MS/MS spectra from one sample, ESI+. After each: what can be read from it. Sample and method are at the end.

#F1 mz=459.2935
++++ > 70 %: 441.2809 [C22H42NaO7+], 275.1103 [C10H20NaO7+]. +++ 30–70 %: 459.2927 [C22H44NaO8+ (precursor)]. ++ 10–30 %: 442.2853, 276.1144. + ≤ 10 %: 443.2968, 441.2325, 401.2799, 383.2825, 277.1193, 263.0786, 245.0711, 227.1415, 217.1057, 211.1503, 202.1100, 199.0784, 191.1106, 189.0945, 144.0801, 133.1017, 123.1155.
Which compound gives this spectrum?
Ion C22H44NaO8+, likely [M+Na]+ of C22H44O8; structure open. RT 4.9 min.

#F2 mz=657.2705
++++ > 70 %: 147.0440 [C9H7O2+]. +++ 30–70 %: 351.1336, 177.0546 [C10H9O3+], 144.0812 [C10H10N+]. ++ 10–30 %: 511.2318 [C36H31O3+], 352.0809, 334.1053 [C15H16N3O6+], 333.1258 [C20H17N2O3+], 325.1526 [C14H21N4O5+], 308.1302 [C19H18NO3+], 306.1136 [C19H16NO3+], 187.0861 [C11H11N2O+], 178.0580, 148.0474. + ≤ 10 %: 512.2401, 497.1801, 495.1512 [C36H19N2O+], 494.2092 [C30H28N3O4+], 477.1739, 439.1827 [C31H23N2O+], 294.1142 [C18H16NO3+], 145.0338.
Identity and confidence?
Best ion formula, uncertain: C39H37N4O6+. A better scan would help confirm this. RT 4.7 min.

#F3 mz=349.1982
++++ > 70 %: 261.1091 [C13H18NaO4+]. ++ 10–30 %: 347.1849, 262.1104. + ≤ 10 %: 349.2002 [C18H30NaO5+ (precursor)], 306.1170, 302.0535, 291.9616, 291.1953, 289.9819, 271.9455, 261.0153, 252.9185, 235.1460, 233.1172 [C12H18NaO3+], 233.0767, 221.0380, 202.1047, 177.0568, 175.1148, 165.0490, 145.0484, 123.1174 [C9H15+].
Best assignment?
Best ion formula, uncertain: C18H30NaO5+. Another ion of the same compound would help confirm this. RT 5.3 min.

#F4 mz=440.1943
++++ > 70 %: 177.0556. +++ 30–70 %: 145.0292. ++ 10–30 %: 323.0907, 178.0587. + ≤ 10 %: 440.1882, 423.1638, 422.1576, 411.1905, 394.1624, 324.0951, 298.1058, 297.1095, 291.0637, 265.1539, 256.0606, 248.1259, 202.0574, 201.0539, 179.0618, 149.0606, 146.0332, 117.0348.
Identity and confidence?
Reads as metal adduct ion. RT 4.1 min.

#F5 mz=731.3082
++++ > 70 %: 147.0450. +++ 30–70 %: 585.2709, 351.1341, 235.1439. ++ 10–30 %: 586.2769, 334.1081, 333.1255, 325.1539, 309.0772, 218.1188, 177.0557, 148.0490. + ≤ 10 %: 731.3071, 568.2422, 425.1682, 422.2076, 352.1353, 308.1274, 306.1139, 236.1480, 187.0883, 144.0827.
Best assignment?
Tentative formulas, best first: C40H48N2O9P+ (score 0.15, explains 100%). RT 4.3 min.

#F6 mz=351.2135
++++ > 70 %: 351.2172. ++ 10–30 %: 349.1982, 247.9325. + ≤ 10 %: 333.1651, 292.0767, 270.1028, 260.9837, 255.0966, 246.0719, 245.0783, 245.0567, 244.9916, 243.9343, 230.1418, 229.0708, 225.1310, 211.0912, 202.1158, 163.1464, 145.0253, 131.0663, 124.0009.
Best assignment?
Ion formula C18H32NaO5+; adduct and structure open. A better scan would help confirm this. RT 5.2 min.

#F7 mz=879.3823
++++ > 70 %: 177.0550 [C10H9O3+]. +++ 30–70 %: 439.1849. ++ 10–30 %: 615.2310 [C29H35N4O11+], 440.1894, 411.1886, 323.0918, 178.0599. + ≤ 10 %: 879.3755 [C48H55N4O12+ (precursor)], 616.2369, 587.2343, 465.1641, 463.1874, 441.1917, 422.1566, 412.1921, 341.1133, 324.0886, 291.0695, 265.1541, 248.1287, 145.0304, 117.0338.
Which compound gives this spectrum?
Ion C48H55N4O12+, likely [M+H]+ of C48H54N4O12; structure open. RT 4.1 min.

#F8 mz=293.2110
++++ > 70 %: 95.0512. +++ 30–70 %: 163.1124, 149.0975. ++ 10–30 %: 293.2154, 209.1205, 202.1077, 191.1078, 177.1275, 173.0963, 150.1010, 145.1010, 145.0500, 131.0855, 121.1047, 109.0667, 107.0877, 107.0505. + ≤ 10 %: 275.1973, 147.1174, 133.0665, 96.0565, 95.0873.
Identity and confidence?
Best ion formula, uncertain: C18H29O3+. A better scan would help confirm this. Much of the strong signal is not assigned to this ion. RT 5.3 min.

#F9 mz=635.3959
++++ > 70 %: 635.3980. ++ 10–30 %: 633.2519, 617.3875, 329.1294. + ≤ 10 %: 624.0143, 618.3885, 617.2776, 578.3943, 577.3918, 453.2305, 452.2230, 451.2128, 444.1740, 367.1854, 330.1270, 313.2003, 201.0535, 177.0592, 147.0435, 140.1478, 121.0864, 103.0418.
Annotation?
Neutral losses: H2O to 617.3875. Low-mass fragments fit 121.0864 C5H13O3+. RT 5.1 min.

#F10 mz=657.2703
++++ > 70 %: 147.0454 [C9H7O2+]. +++ 30–70 %: 351.1346 [C20H19N2O4+], 334.1054 [C15H16N3O6+]. ++ 10–30 %: 511.2322, 352.1366, 333.1247 [C20H17N2O3+], 325.1534, 308.1269, 187.0883 [C11H11N2O+], 177.0546 [C10H9O3+], 148.0481, 144.0819 [C10H10N+]. + ≤ 10 %: 497.1658, 477.1729, 335.1135 [C18H15N4O3+], 316.0963, 306.1099 [C14H16N3O5+], 294.1175, 227.0827 [C13H11N2O2+], 188.0901, 184.0764 [C12H10NO+], 119.0488 [C8H7O+].
What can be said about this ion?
Best ion formula, uncertain: C39H37N4O6+. A better scan would help confirm this. RT 4.8 min.

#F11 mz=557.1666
++++ > 70 %: 177.0555 [C10H9O3+]. ++ 10–30 %: 178.0580, 169.0476, 147.0449 [C9H7O2+], 145.0314. + ≤ 10 %: 497.2880, 387.0939 [C16H19O11+], 350.1451, 325.1046, 315.1329, 301.1405, 286.0558, 279.1024 [C18H15O3+], 251.0819, 247.0789, 234.1198, 176.0506, 166.1001, 158.1195, 137.0603 [C8H9O2+], 134.0369, 119.0533.
Best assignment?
Best ion formula, uncertain: C28H29O12+. A better scan would help confirm this. RT 4.8 min.

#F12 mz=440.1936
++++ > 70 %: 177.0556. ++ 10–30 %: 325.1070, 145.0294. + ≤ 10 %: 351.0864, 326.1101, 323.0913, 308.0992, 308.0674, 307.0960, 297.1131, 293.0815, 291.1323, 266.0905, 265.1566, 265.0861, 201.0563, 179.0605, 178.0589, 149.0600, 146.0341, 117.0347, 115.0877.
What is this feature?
No annotation. RT 4.4 min.

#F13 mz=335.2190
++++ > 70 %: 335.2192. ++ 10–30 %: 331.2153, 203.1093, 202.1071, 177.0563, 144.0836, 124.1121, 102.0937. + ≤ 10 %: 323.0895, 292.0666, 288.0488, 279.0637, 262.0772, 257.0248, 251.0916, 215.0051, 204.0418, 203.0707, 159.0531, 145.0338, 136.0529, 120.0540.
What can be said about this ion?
Best ion formula, uncertain: C18H32NaO4+. A better scan would help confirm this. RT 5.2 min.

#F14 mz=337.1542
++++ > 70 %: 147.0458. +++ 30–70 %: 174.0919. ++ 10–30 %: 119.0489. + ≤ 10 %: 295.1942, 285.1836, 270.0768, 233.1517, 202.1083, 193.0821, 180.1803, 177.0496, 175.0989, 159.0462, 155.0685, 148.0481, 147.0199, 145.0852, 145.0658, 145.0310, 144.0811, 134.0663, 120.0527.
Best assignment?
Ion formula C20H21N2O3+; adduct and structure open. A better scan would help confirm this. Much of the strong signal is not assigned to this ion. RT 4.2 min.

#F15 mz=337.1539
++++ > 70 %: 147.0450 [C9H7O2+]. +++ 30–70 %: 174.0914 [C11H12NO+]. ++ 10–30 %: 119.0507. + ≤ 10 %: 214.0804, 202.1084, 177.0558, 175.0961, 159.0679, 148.0510, 147.0779, 144.0754, 120.0492.
Which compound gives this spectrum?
Tentatively COc1ccc2[nH]cc(CCNC(=O)C=Cc3ccc(O)cc3)c2c1 (C20H20N2O3, [M+H]+). RT 4.2 min.
Chance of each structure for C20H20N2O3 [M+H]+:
COc1ccc2[nH]cc(CCNC(=O)C=Cc3ccc(O)cc3)c2c1: 57%
none of these: 43%

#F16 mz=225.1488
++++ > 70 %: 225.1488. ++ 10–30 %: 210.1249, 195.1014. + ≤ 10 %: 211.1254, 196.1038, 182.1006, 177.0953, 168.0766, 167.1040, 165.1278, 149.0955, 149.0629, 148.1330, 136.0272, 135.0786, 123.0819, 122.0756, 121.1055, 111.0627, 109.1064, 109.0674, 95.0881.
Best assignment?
Ion formula C13H21O3+; adduct and structure open. A better scan would help confirm this. RT 4.7 min.

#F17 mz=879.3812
++++ > 70 %: 177.0550 [C10H9O3+]. +++ 30–70 %: 439.1849, 323.0913. ++ 10–30 %: 616.2368, 615.2327, 440.1880, 411.1909, 178.0591. + ≤ 10 %: 703.3384, 617.2369, 588.2408, 587.2391, 441.1956, 437.1697, 422.1586, 412.1951, 341.1109, 324.0953, 291.0665, 265.1558, 248.1297 [C14H18NO3+], 145.0299 [C9H5O2+].
What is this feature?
Ion C48H55N4O12+, likely [M+H]+ of C48H54N4O12; structure open. RT 4.1 min.

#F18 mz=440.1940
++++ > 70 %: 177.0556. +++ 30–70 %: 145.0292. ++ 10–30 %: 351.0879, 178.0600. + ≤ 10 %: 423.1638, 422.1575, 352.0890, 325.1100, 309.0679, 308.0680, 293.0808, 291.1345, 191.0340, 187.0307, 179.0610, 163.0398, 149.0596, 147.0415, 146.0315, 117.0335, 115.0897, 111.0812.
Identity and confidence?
Not annotated. RT 4.4 min.

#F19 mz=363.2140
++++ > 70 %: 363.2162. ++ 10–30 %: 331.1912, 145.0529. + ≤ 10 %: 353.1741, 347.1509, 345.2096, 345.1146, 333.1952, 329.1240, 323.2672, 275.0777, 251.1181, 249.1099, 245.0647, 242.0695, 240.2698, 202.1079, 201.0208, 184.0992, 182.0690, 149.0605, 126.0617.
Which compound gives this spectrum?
Best ion formula, uncertain: C19H32NaO5+. A better scan would help confirm this. RT 5.5 min.

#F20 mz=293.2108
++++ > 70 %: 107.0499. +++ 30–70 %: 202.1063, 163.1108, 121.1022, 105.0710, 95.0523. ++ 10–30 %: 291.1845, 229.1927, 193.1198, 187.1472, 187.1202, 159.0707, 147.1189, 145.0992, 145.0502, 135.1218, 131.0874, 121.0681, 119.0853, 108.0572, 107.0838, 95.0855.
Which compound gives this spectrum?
Ion formula C18H29O3+; adduct and structure open. Much of the strong signal is not assigned to this ion. RT 5.4 min.

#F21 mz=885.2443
++++ > 70 %: 885.2463 [C40H46NaO21+ (precursor)]. +++ 30–70 %: 343.0796 [C16H16NaO7+]. ++ 10–30 %: 344.0779, 199.0355, 177.0558 [C10H9O3+]. + ≤ 10 %: 598.1628, 597.1548 [C19H33O21+], 597.0206, 579.1509, 399.0732, 385.0889, 369.2255 [C18H34NaO6+], 329.0847 [C12H18NaO9+], 297.1118, 259.0956, 229.1692, 209.0805, 202.1326, 196.9935 [C4H5O9+], 178.0583, 147.0471, 127.0426.
Identity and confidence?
[M+Na]+ of C40H46O21: COc1cc(C=CC(=O)OCC2OC(COC(C)=O)(OC3OC(COC(C)=O)C(OC(C)=O)C(O)C3OC(C)=O)C(OC(=O)C=Cc3ccc(O)c(OC)c3)C2O)ccc1O, or an isomer much like it. A better scan would help confirm this. RT 4.7 min.
Chance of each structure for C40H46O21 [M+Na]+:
COc1cc(C=CC(=O)OCC2OC(COC(C)=O)(OC3OC(COC(C)=O)C(OC(C)=O)C(O)C3OC(C)=O)C(OC(=O)C=Cc3ccc(O)c(OC)c3)C2O)ccc1O: 16%
COc1cc(C=CC(=O)OCC2OC(COC(C)=O)(OC3OC(COC(C)=O)C(O)C(OC(C)=O)C3OC(C)=O)C(OC(=O)C=Cc3ccc(O)c(OC)c3)C2O)ccc1O: 9%
COc1cc(C=CC(=O)OCC2OC(COC(C)=O)(OC3OC(COC(C)=O)C(OC(C)=O)C(OC(C)=O)C3O)C(OC(=O)C=Cc3ccc(O)c(OC)c3)C2O)ccc1O: 5%
COc1cc(C=CC(=O)OCC2OC(CO)(OC3OC(COC(C)=O)C(OC(C)=O)C(O)C3OC(C)=O)C(OC(=O)C=Cc3ccc(OC(C)=O)c(OC)c3)C2O)ccc1O (in silico): 4%
none of these: 66%

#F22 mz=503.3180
++++ > 70 %: 503.3195 [C24H48NaO9+ (precursor)], 319.1360 [C12H24NaO8+]. +++ 30–70 %: 485.3078 [C24H46NaO8+]. ++ 10–30 %: 486.3094, 320.1352, 261.1309 [C10H22NaO6+]. + ≤ 10 %: 487.3102, 446.3192, 445.3167, 428.3155, 427.3087 [C24H43O6+], 349.1093, 321.1423, 320.0982, 319.2202, 294.1046, 262.1295, 255.1770, 202.1151, 200.1491, 177.0551, 147.0454.
Best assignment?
Ion C24H48NaO9+, likely [M+Na]+ of C24H48O9; structure open. RT 4.9 min.

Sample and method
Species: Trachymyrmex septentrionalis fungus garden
MS platform: maXis
Sample metadata: extract: dichloromethane:methanol 2:1; method: C18 reversed phase, ESI positive, maXis Q-TOF; material: fungus garden
Study: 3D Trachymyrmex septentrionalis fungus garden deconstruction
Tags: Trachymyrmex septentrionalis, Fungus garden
